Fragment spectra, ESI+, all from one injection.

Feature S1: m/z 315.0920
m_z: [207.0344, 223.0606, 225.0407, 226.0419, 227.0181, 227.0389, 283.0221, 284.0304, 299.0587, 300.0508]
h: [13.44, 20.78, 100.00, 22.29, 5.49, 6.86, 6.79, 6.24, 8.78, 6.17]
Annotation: Reads as siloxane background ion. RT 8.8 min.

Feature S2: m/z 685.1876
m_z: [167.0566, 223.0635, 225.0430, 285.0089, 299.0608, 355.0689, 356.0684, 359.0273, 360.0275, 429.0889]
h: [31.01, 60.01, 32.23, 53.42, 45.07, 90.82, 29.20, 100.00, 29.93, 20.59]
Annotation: Reads as siloxane background ion. RT 8.7 min.

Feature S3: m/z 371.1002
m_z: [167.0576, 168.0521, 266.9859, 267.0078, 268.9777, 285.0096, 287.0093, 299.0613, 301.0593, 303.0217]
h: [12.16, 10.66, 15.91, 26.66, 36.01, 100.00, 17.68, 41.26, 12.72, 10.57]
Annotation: Reads as siloxane background ion. RT 8.8 min.

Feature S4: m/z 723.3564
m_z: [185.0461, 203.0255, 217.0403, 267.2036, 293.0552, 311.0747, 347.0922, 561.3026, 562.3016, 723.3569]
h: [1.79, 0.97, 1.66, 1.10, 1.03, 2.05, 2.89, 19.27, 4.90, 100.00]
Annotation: Best ion formula, uncertain: C35H56NaO14+. RT 5.5 min.
Assigned peaks: 311.0747: C12H16NaO8+ | 347.0922: C21H15O5+ | 561.3026: C29H46NaO9+ (loss of C6H10O5) | 723.3569: C35H56NaO14+ (precursor)

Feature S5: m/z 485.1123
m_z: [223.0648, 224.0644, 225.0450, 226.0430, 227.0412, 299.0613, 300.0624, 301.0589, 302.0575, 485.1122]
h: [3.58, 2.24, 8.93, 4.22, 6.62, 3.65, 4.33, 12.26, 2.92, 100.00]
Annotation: Best ion formula, uncertain: C23H21F3N2NaO3S+. Another ion of the same compound would help confirm this. RT 7.1 min.

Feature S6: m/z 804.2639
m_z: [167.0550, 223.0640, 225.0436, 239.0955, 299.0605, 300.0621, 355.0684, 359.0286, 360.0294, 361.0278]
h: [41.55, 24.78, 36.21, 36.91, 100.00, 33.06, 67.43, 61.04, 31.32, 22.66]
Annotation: Reads as siloxane background ion. RT 9.0 min.

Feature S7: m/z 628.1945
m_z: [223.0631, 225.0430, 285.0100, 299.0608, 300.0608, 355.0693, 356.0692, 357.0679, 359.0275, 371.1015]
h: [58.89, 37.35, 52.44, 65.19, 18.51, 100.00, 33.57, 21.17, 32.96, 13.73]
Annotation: Reads as siloxane background ion. RT 8.3 min.

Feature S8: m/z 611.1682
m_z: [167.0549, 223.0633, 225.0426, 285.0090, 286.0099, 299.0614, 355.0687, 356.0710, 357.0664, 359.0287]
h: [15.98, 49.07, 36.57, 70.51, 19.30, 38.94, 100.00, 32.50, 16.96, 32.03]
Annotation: Reads as siloxane background ion. RT 8.3 min.

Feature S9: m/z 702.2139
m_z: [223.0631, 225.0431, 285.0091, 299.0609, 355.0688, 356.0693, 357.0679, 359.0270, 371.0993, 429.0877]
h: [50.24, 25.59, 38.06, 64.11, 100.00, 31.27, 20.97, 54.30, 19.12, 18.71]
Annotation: Reads as siloxane background ion. RT 8.7 min.

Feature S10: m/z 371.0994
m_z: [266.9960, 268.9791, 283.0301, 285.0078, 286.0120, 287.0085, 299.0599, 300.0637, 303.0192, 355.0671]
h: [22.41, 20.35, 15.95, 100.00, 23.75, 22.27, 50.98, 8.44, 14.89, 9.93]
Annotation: Reads as siloxane background ion. RT 7.2 min.

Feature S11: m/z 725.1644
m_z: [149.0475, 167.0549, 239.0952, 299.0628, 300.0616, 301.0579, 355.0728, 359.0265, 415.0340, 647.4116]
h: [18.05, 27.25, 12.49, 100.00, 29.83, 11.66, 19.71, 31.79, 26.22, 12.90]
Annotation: Reads as siloxane background ion. RT 9.1 min.

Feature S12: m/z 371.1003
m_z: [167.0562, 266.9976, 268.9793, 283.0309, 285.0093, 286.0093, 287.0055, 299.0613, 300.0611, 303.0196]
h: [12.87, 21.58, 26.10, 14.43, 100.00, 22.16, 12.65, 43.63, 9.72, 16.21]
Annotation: Reads as siloxane background ion. RT 8.3 min.

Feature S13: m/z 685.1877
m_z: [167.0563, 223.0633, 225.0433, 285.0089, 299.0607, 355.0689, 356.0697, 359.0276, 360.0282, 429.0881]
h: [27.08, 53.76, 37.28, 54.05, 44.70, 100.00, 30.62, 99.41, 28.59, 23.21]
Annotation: Reads as siloxane background ion. RT 8.7 min.

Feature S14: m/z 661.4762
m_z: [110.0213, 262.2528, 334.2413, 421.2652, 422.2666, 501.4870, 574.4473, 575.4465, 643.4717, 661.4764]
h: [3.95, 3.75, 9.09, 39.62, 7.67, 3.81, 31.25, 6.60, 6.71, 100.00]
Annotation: Best ion formula, uncertain: C36H66N2NaO7+. RT 9.0 min.

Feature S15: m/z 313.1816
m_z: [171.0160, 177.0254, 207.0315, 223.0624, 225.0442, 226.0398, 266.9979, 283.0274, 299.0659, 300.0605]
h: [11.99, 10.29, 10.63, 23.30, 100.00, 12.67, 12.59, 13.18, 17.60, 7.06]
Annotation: Best ion formula, uncertain: C20H25O3+. A better scan would help confirm this. Much of the strong signal is not assigned to this ion. RT 5.8 min.

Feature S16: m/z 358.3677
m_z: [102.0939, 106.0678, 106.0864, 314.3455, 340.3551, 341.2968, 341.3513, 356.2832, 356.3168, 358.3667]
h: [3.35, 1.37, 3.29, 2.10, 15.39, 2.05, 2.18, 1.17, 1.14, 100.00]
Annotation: Composition C22H48NO2+; not identified further. A better scan would help confirm this. RT 6.6 min.

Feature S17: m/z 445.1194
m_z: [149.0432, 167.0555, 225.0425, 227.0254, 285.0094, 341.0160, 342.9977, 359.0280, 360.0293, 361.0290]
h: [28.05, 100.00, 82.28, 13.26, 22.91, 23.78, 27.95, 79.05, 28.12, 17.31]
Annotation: Reads as siloxane background ion. RT 8.3 min.

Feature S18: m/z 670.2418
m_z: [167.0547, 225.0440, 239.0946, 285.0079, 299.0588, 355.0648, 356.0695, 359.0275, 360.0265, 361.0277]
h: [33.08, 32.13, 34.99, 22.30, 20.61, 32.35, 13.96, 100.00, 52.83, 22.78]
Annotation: Reads as siloxane background ion. RT 8.9 min.

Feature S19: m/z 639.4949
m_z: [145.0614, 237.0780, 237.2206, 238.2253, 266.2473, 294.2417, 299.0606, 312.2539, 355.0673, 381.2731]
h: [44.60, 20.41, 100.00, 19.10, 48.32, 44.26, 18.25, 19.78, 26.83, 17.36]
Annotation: Likely formula C36H66N2O7 ([M+H]+, ion C36H67N2O7+). Likely class: Carboxylic acids and derivatives. RT 8.9 min.
Assigned peaks: 145.0614: C5H9N2O3+ | 237.0780: C15H11NO2+• | 237.2206: C16H29O+ | 266.2473: C17H32NO+ | 312.2539: C18H34NO3+
Ranked candidates for C36H66N2O7 [M+H]+: CC(C)CCCCCCCC=CCCC(=O)OC(CCCCCCCCCCC(C)C)CC(=O)NCC(=O)NC(CO)C(=O)O, p=27% | CCCCCC=CCCCCCCCC(=O)OC(CCCCCCCC)CCCCCCC(=O)NCC(=O)NC(CO)C(=O)O, p=15% | CCCCCC=CCCCCCCCC(=O)OC(CCCCCCC)CCCCCCCC(=O)NCC(=O)NC(CO)C(=O)O (in silico), p=4% | none of these, p=54%

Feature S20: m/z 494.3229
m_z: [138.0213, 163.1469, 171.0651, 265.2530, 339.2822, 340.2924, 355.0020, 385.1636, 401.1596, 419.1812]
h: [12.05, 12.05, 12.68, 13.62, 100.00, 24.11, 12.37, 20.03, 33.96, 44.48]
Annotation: Best ion formula, uncertain: C24H49NO7P+. Another ion of the same compound would help confirm this. RT 6.2 min.

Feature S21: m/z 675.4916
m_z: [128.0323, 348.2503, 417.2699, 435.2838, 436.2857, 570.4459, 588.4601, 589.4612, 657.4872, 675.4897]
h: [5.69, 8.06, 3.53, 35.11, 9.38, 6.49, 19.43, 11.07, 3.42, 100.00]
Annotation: Tentatively CC(C)CCCCCCCC=CCCC(=O)OC(CCCCCCCCCCCC(C)C)CC(=O)NCC(=O)NC(CO)C(=O)O or a related isomer (C37H68N2O7, [M+Na]+). Likely class: Carboxylic acids and derivatives. RT 9.1 min.
Assigned peaks: 128.0323: C3H7NNaO3+ | 348.2503: C19H35NNaO3+ | 435.2838: C22H40N2NaO5+ | 588.4601: C34H63NNaO5+ (loss of C3H5NO2) | 675.4897: C37H68N2NaO7+ (precursor)
Ranked candidates for C37H68N2O7 [M+Na]+: CC(C)CCCCCCCC=CCCC(=O)OC(CCCCCCCCCCCC(C)C)CC(=O)NCC(=O)NC(CO)C(=O)O, p=41% | CCCCCC=CCCCCCCCC(=O)OC(CCCCCCCC)CCCCCCCC(=O)NCC(=O)NC(CO)C(=O)O, p=10% | CCCCCC=CCCCCCCCC(=O)OC(CCCCCCC)CCCCCCCCC(=O)NCC(=O)NC(CO)C(=O)O (in silico), p=4% | none of these, p=45%

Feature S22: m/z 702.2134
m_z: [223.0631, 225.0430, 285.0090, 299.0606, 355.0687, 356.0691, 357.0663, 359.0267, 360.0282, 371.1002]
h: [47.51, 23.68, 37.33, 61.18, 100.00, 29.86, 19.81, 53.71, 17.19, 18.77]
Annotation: Reads as siloxane background ion. RT 8.7 min.

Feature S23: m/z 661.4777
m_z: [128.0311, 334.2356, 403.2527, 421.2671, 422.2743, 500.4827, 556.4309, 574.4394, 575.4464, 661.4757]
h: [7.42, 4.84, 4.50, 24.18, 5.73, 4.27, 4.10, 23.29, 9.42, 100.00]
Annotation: Best ion formula, uncertain: C36H66N2NaO7+. Likely class: Carboxylic acids and derivatives. RT 8.9 min.
Assigned peaks: 128.0311: C3H7NNaO3+ | 334.2356: C18H33NNaO3+ | 421.2671: C21H38N2NaO5+ | 500.4827: C34H62NO+ (loss of C2H4NNaO6) | 661.4757: C36H66N2NaO7+ (precursor)
Ranked candidates for C36H66N2O7 [M+Na]+: CC(C)CCCCCCCC=CCCC(=O)OC(CCCCCCCCCCC(C)C)CC(=O)NCC(=O)NC(CO)C(=O)O, p=38% | none of these, p=62%

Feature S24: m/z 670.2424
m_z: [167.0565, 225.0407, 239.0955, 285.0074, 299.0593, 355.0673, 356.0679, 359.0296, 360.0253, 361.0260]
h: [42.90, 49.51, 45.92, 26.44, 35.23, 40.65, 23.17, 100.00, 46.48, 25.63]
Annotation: Reads as siloxane background ion. RT 8.9 min.

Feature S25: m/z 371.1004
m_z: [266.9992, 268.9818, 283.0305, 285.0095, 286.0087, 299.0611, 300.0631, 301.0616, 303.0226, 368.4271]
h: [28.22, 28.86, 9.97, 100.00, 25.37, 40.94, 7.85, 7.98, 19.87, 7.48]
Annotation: Reads as siloxane background ion. RT 8.9 min.

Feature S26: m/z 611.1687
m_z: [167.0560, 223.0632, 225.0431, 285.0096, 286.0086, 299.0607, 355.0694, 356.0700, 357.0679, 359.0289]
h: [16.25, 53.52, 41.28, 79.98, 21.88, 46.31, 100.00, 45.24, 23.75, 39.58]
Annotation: Reads as siloxane background ion. RT 8.3 min.

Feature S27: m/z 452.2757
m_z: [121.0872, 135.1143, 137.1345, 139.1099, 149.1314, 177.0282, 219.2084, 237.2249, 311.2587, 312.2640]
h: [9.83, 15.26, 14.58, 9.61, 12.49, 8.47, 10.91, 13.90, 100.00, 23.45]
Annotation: Best ion formula, uncertain: C23H38N3O6+. RT 5.5 min.
Assigned peaks: 311.2587: C19H35O3+ (loss of C4H3N3O3)

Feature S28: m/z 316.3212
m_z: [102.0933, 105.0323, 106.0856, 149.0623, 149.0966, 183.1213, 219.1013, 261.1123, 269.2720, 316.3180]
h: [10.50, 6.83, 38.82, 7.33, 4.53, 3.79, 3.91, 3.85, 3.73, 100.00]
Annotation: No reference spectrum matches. No confident formula. RT 5.6 min.

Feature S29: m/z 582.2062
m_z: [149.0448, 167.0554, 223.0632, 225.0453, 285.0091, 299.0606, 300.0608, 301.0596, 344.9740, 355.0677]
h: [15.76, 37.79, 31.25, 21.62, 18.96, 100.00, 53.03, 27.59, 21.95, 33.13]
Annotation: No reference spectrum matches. No confident formula. Low-mass fragments fit 149.0448 C5H9O5+. RT 7.7 min.

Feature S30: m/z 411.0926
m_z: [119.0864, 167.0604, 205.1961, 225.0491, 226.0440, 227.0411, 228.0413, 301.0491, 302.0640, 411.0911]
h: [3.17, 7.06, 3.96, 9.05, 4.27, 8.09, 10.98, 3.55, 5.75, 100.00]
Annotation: Best ion formula, uncertain: C20H15F3N2NaO3+. Another ion of the same compound would help confirm this. RT 6.5 min.
Assigned peaks: 167.0604: C11H7N2+ | 226.0440: C12H7F2NNa+ (loss of C8H8FNO3) | 411.0911: C20H15F3N2NaO3+ (precursor)

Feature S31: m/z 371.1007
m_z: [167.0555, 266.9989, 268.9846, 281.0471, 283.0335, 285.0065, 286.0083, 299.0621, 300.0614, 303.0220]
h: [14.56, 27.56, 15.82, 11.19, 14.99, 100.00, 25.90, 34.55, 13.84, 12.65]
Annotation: Reads as siloxane background ion. RT 8.8 min.

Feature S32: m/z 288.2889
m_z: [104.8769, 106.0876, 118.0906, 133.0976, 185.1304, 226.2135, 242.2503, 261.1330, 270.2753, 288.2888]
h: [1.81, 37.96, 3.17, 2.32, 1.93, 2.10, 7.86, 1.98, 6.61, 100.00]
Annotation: Best ion formula, uncertain: C17H38NO2+. A better scan would help confirm this. RT 5.0 min.

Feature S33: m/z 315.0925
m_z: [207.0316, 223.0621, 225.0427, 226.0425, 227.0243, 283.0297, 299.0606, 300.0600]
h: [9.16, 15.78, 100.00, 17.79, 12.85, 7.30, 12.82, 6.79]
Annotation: Reads as siloxane background ion. RT 8.7 min.

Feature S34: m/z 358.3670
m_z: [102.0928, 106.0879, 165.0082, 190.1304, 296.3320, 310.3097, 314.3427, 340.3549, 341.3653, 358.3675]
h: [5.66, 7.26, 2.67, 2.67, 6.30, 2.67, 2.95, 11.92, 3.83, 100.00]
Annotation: Composition C22H48NO2+; not identified further. A better scan would help confirm this. RT 6.7 min.

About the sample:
Study organism: Coral
Instrument: Q Exactive
Data set: Coral Organelles
MassIVE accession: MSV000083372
